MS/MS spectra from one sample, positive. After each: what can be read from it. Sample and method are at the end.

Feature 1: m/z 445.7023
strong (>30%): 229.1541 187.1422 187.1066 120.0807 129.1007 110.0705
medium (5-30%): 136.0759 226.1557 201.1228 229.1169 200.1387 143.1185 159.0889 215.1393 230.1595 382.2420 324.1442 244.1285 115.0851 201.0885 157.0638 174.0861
Low-mass fragments fit 174.0861 C6H12N3O3+, 143.1185 C7H15N2O+, 136.0759 C8H10NO+, 120.0807 C8H10N+, 110.0705 C5H8N3+. Eluted at 3.2 min.

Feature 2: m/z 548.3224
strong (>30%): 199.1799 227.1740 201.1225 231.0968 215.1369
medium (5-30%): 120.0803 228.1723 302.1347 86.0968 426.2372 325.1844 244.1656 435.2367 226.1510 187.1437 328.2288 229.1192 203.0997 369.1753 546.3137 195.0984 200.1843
Low-mass fragments fit 120.0803 C8H10N+, 86.0968 C5H12N+. Eluted at 3.2 min.

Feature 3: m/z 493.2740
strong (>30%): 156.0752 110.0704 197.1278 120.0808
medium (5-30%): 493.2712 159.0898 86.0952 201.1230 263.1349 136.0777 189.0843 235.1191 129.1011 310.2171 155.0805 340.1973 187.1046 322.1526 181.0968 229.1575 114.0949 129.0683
Low-mass fragments fit 120.0808 C8H10N+, 110.0704 C5H8N3+. Eluted at 3.3 min.

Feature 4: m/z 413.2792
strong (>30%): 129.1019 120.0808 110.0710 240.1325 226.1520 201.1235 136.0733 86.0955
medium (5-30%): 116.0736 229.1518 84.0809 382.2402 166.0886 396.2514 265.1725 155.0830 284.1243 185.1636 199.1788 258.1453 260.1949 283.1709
Ion formula probably C25H37N2O3+. Eluted at 3.3 min.

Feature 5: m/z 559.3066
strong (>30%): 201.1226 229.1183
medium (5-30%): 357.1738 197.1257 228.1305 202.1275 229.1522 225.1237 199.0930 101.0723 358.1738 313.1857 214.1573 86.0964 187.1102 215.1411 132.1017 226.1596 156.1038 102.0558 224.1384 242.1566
Ion formula probably C24H43N6O9+. A better scan would help confirm this. Confidence 0.73. Eluted at 3.3 min.
Fragment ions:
  86.0964: C5H12N+
  132.1017: C6H14NO2+
  197.1257: C8H15N5O+•
  201.1226: C9H17N2O3+
  224.1384: C11H18N3O2+
  225.1237: C11H17N2O3+
  226.1596: C16H20N+
  228.1305: C5H18N5O5+

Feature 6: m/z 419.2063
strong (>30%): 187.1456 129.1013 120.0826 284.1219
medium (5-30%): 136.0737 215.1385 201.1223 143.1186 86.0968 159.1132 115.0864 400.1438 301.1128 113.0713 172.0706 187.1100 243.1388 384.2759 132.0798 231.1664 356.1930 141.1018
Low-mass fragments fit 172.0706 C6H10N3O3+, 143.1186 C7H15N2O+, 132.0798 C9H10N+, 115.0864 C5H11N2O+, 113.0713 C5H9N2O+, 86.0968 C5H12N+. Eluted at 3.3 min.

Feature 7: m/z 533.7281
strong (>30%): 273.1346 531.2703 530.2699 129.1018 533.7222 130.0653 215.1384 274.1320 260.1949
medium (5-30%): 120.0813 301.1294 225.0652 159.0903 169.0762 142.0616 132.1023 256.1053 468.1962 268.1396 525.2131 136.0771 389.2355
Low-mass fragments fit 132.1023 C6H14NO2+, 130.0653 C9H8N+, 120.0813 C8H10N+. Eluted at 3.3 min.

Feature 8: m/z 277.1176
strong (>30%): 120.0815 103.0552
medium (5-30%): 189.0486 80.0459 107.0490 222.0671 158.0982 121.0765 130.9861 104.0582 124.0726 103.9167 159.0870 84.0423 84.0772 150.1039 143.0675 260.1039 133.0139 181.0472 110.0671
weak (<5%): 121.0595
C14H17N2O4+; most likely C14H16N2O4 as [M+H]+. No structure assigned. Confidence 0.76. Eluted at 3.3 min.
Fragment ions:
  107.0490: C7H7O+
  120.0815: C8H10N+
  121.0765: C7H9N2+

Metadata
Source: Homo sapiens
MS platform: maXis
Material: sputum
Clinical group: cystic fibrosis
Method: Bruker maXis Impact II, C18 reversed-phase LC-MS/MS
Extract: ethyl acetate and methanol
Project: Longitudinal CF Sputum Samples
